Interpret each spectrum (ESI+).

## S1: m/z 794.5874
peaks = [(109.102, 11), (118.088, 5), (149.128, 5), (152.110, 5), (195.005, 12, "C5H8O6P+"), (197.089, 7), (198.088, 5, "C6H17NO4P+"), (198.974, 52), (216.985, 14), (218.156, 5), (225.166, 4), (237.119, 6), (239.238, 13), (241.122, 4, "C16H17O2+"), (247.243, 9), (313.277, 8), (327.231, 4, "C22H31O2+"), (339.291, 19, "C21H39O3+"), (340.290, 5), (383.238, 5, "C28H31O+"), (421.336, 5), (519.290, 7), (537.257, 7), (575.514, 10, "C34H72O4P+"), (576.505, 5), (577.516, 100, "C37H69O4+"), (578.524, 38, "C33H73NO4P+"), (579.526, 9)]
Result: Ion formula probably C42H85NO10P+. (p = 0.58). It comes off at 8.9 min.

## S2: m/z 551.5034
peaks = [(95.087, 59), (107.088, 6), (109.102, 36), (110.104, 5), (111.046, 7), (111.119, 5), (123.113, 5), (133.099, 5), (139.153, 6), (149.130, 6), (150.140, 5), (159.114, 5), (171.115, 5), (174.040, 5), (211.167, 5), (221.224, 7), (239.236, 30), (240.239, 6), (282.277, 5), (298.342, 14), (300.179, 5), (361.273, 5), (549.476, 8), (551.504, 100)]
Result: Ion formula probably C35H67O4+. It comes off at 9.0 min.

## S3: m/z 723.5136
peaks = [(95.084, 3), (109.101, 9, "C8H13+"), (120.968, 4), (123.118, 9), (136.085, 3), (191.178, 5), (221.225, 9, "C16H29+"), (239.236, 23, "C16H31O+"), (240.238, 10), (313.273, 28, "C19H37O3+"), (314.279, 4), (339.280, 3), (549.488, 6, "C35H65O4+"), (551.504, 100, "C35H67O4+"), (552.504, 30), (553.504, 16), (577.519, 8, "C37H69O4+"), (622.504, 3), (623.492, 6), (625.520, 5), (626.526, 5)]
Result: Ion formula probably C38H76O10P+. It comes off at 9.0 min.

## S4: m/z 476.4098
peaks = [(117.034, 9, "C8H5O+"), (137.061, 10), (147.083, 11), (165.051, 14), (165.092, 7, "C10H13O2+"), (167.070, 100, "C9H11O3+"), (179.070, 12, "C10H11O3+"), (179.104, 9), (179.173, 11), (181.089, 21), (189.092, 18), (193.085, 20, "C11H13O3+"), (194.096, 7), (203.110, 10), (205.161, 6), (207.102, 41, "C12H15O3+"), (208.141, 9), (217.128, 13), (221.116, 27), (235.132, 9, "C14H19O3+"), (249.151, 9), (273.176, 7), (331.190, 7), (361.274, 16, "C23H37O3+"), (403.358, 8, "C27H47O2+ (C3H7NO lost)"), (431.352, 23, "C28H47O3+ (C2H7N lost)"), (432.353, 14), (473.348, 14)]
Result: Ion formula probably C30H54NO3+. (p = 0.84). It comes off at 9.0 min.

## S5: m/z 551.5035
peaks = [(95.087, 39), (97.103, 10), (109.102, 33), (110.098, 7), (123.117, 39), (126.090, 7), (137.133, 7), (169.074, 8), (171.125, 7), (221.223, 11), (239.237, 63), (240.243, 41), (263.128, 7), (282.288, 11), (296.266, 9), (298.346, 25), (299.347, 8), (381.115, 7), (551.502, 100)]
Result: Ion formula C35H67O4+; adduct and structure open. It comes off at 9.0 min.

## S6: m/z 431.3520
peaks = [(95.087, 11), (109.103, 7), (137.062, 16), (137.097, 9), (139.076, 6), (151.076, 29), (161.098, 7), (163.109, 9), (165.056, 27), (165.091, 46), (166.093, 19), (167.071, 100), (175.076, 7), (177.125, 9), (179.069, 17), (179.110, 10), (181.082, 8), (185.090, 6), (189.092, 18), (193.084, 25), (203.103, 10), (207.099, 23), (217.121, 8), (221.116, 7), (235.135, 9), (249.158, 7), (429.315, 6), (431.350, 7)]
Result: Ion formula probably C28H47O3+. A better scan would help confirm this. It comes off at 9.1 min.

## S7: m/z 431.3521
peaks = [(135.081, 4, "C9H11O+"), (137.061, 12), (151.075, 51, "C9H11O2+"), (159.078, 5), (161.060, 4), (165.056, 23), (165.092, 26, "C10H13O2+"), (166.097, 6), (167.071, 100, "C9H11O3+"), (168.076, 6), (171.118, 4), (175.074, 8), (175.112, 9, "C12H15O+"), (177.089, 15), (179.070, 7, "C10H11O3+"), (181.091, 4), (189.090, 17, "C12H13O2+"), (191.106, 8, "C12H15O2+"), (193.085, 22, "C11H13O3+"), (203.107, 10, "C13H15O2+"), (207.102, 13, "C12H15O3+"), (217.120, 12), (219.137, 4), (221.119, 8), (235.137, 4), (249.149, 6, "C15H21O3+"), (291.195, 5, "C18H27O3+"), (431.349, 8, "C28H47O3+ (precursor)")]
Result: C28H47O3+; most likely C28H46O3 as [M+H]+. No structure assigned. (p = 0.71). It comes off at 9.1 min.
Candidates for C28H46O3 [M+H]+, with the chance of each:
- CC1=C(C)C2=C(CCC(C)(CCCC(C)CCCC(C)CCCC(C)C)O2)C(=O)C1=O (11%)
- CC(=CCC1=C(O)C(C)=C(C)C(=O)C1=O)CCCC(C)CCCC(C)CCCC(C)C (6%)
- Cc1c(O)cc2c(c1C)OC(C)(CCCC(C)CCCC(C)CCCC(C)C)CC2=O (5%)
- Cc1c(O)cc2c(c1C=O)OC(C)(CCCC(C)CCCC(C)CCCC(C)C)CC2 (3%)
- something else (75%)

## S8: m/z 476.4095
peaks = [(137.061, 4), (151.075, 19, "C9H11O2+"), (161.093, 4), (165.054, 15, "C9H9O3+"), (165.091, 8, "C10H13O2+"), (167.071, 100, "C9H11O3+"), (168.074, 5), (175.077, 4), (175.109, 4), (177.091, 13, "C11H13O2+"), (179.071, 19), (179.111, 4), (181.086, 6, "C10H13O3+"), (189.093, 10), (191.073, 4), (193.086, 18, "C11H13O3+"), (203.105, 10), (207.102, 27, "C12H15O3+"), (208.108, 4), (217.123, 6, "C14H17O2+"), (221.117, 15, "C13H17O3+"), (231.140, 4), (235.132, 7, "C14H19O3+"), (249.145, 4), (259.172, 3), (263.165, 3), (431.353, 26, "C28H47O3+ (C2H7N lost)"), (432.354, 8)]
Result: Ion formula probably C30H54NO3+. A better scan would help confirm this. (p = 0.81). It comes off at 9.1 min.

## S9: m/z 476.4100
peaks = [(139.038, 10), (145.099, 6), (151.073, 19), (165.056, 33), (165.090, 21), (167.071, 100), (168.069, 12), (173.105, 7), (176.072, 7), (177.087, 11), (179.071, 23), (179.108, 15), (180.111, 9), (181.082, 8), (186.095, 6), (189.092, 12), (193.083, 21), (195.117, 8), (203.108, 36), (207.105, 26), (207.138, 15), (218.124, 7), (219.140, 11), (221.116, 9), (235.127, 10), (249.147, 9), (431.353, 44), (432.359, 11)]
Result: Ion formula probably C30H54NO3+. A better scan would help confirm this. It comes off at 9.1 min.

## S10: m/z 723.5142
peaks = [(97.100, 4), (109.101, 8, "C8H13+"), (121.104, 3), (123.117, 8, "C9H15+"), (132.100, 4), (148.999, 4, "C4H6O4P+"), (155.011, 5, "C3H8O5P+"), (165.166, 3), (221.226, 5, "C16H29+"), (239.241, 21), (240.243, 9), (275.209, 3), (279.257, 3), (313.277, 15), (327.291, 4), (551.502, 100, "C35H67O4+"), (552.509, 36), (553.507, 13), (577.521, 7, "C37H69O4+"), (601.521, 3), (602.522, 5), (603.535, 7), (624.508, 3), (625.513, 8, "C34H74O7P+ (C4H2O3 lost)"), (708.518, 3), (721.468, 3)]
Result: Ion formula probably C38H76O10P+. It comes off at 9.2 min.

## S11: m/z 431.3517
peaks = [(119.082, 8), (135.081, 10), (149.059, 18, "C9H9O2+"), (151.076, 11, "C9H11O2+"), (161.064, 9), (165.059, 13), (165.090, 100, "C10H13O2+"), (166.098, 23, "C10H14O2+•"), (167.070, 50, "C9H11O3+"), (167.103, 7), (175.112, 15, "C12H15O+"), (177.087, 25), (177.128, 8, "C12H17O+"), (178.093, 12), (179.072, 8), (179.111, 16), (187.113, 9), (189.095, 17), (191.108, 23), (193.087, 21), (205.123, 20), (206.136, 7), (207.099, 14), (223.136, 8), (247.174, 10), (373.317, 8), (429.313, 13), (429.377, 12)]
Result: Ion formula probably C28H47O3+. A better scan would help confirm this. (p = 0.81). It comes off at 9.2 min.

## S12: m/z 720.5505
peaks = [(95.087, 13), (97.100, 10), (109.100, 15), (111.116, 16, "C8H15+"), (124.937, 12), (142.948, 32), (225.046, 7), (239.237, 45, "C16H31O+"), (265.245, 7), (313.276, 33, "C22H35N+•"), (316.279, 8), (337.278, 7), (393.238, 13, "C19H38O6P+"), (437.204, 20), (443.244, 9), (443.274, 8), (463.222, 24), (551.505, 100), (552.515, 21, "C38H66NO+"), (575.506, 13), (577.520, 40, "C37H69O4+"), (578.519, 12), (603.523, 8), (603.552, 9), (623.503, 12), (625.527, 10), (717.449, 7), (718.463, 7)]
Result: Ion formula probably C39H79NO8P+. Likely class: Glycerophospholipids. (p = 0.75). It comes off at 9.3 min.

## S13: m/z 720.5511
peaks = [(95.086, 24, "C7H11+"), (107.087, 7), (124.938, 7), (135.116, 6, "C10H15+"), (137.134, 10), (148.997, 11), (155.014, 12), (165.168, 11), (175.146, 6), (195.010, 6), (239.241, 20), (265.247, 10), (313.269, 10), (437.199, 22), (438.203, 8), (463.213, 10), (533.377, 6), (551.503, 100, "C35H67O4+"), (552.504, 21), (575.510, 8), (577.520, 28, "C37H69O4+"), (578.521, 11), (599.499, 10), (601.286, 7), (603.516, 11), (604.535, 9), (623.507, 12), (625.504, 10)]
Result: [M+NH4]+ of C39H75O8P; probably 1-palmitoyl-2-oleoyl-glycero-3-phosphoethanol, CCCCCCCCC=CCCCCCCCC(=O)OC(COC(=O)CCCCCCCCCCCCCCC)COP(=O)(O)OCC or a near isomer. Likely class: Glycerophospholipids. (p = 0.75). It comes off at 9.3 min.
Candidates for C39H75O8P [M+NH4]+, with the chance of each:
- 1-palmitoyl-2-oleoyl-glycero-3-phosphoethanol, CCCCCCCCC=CCCCCCCCC(=O)OC(COC(=O)CCCCCCCCCCCCCCC)COP(=O)(O)OCC (21%)
- CCCCCCCCC=CCCCCCCCC(=O)OCC(COP(=O)(O)OCC)OC(=O)CCCCCCCCCCCCCCC (4%)
- something else (75%)

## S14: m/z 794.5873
peaks = [(95.088, 6), (109.099, 3), (111.082, 5), (111.116, 4, "C8H15+"), (121.103, 4), (135.120, 7), (149.133, 5), (153.126, 3), (160.118, 4), (198.974, 57), (216.987, 18), (221.224, 4), (239.235, 10), (265.252, 6, "C18H33O+"), (313.274, 18, "C19H37O3+"), (314.280, 4), (339.292, 8), (340.298, 4), (511.242, 4), (575.495, 7), (576.534, 3), (577.519, 100, "C37H69O4+"), (578.524, 51, "C33H73NO4P+"), (579.521, 7)]
Result: Ion formula probably C42H85NO10P+. (p = 0.51). It comes off at 9.4 min.

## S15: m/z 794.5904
peaks = [(95.079, 3), (125.103, 3), (137.129, 4), (165.160, 5), (184.072, 3), (195.007, 4), (198.974, 65), (216.987, 9), (235.202, 4), (239.238, 6), (265.252, 11, "C18H33O+"), (269.249, 3), (301.210, 6), (302.219, 3), (313.270, 7), (314.267, 3), (339.292, 17, "C24H37N+•"), (437.204, 4), (489.251, 5), (511.266, 4), (537.248, 4), (575.513, 5), (577.516, 100, "C37H69O4+"), (578.525, 31, "C33H73NO4P+"), (579.527, 14)]
Result: Ion formula probably C42H85NO10P+. (p = 0.85). It comes off at 9.4 min.

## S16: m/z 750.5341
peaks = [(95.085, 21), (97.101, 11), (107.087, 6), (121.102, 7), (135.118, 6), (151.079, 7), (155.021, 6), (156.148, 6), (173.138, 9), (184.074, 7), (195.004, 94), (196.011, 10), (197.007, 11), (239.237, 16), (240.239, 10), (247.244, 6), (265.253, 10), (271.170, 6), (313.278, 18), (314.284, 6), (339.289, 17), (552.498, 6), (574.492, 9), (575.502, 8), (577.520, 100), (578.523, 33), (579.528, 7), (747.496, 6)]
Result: By mass alone: 97.101 C7H13+, 95.085 C7H11+. Formula: undetermined. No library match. It comes off at 9.4 min.

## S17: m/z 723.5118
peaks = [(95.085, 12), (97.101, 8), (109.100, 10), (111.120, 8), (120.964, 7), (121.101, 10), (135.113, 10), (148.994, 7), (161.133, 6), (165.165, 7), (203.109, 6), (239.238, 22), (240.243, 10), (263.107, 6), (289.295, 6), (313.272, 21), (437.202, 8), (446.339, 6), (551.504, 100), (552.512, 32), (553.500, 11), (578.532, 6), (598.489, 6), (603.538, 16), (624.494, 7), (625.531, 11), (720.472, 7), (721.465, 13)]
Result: By mass alone: 161.133 C12H17+, 135.113 C5H15N2O2+, 121.101 C9H13+, 109.100 C8H13+, 97.101 C7H13+, 95.085 C7H11+. Formula: undetermined. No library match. It comes off at 9.5 min.

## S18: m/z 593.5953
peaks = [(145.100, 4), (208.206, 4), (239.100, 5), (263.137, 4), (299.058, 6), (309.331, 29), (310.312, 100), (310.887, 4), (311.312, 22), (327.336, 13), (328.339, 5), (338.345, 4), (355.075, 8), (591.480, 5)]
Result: Ion formula probably C38H77N2O2+. A better scan would help confirm this. It comes off at 9.5 min.

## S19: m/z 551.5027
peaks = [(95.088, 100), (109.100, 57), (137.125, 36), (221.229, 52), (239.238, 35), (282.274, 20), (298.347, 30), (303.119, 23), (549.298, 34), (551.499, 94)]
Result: Ion formula probably C35H67O4+. It comes off at 9.5 min.

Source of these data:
Mass spectrometer: maXis
Sample metadata: extract: methanol (100%); run type: standard; method: C18 reversed phase LC, maXis Q-TOF, ESI positive; material: standard mix: sulfamethazine, sulfamethizole, sulfachloropyridazine, sulfadimethoxine, amitriptyline, coumarin
Title: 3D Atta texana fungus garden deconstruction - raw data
Tags: Atta texana, Fungus-growing Atta texana
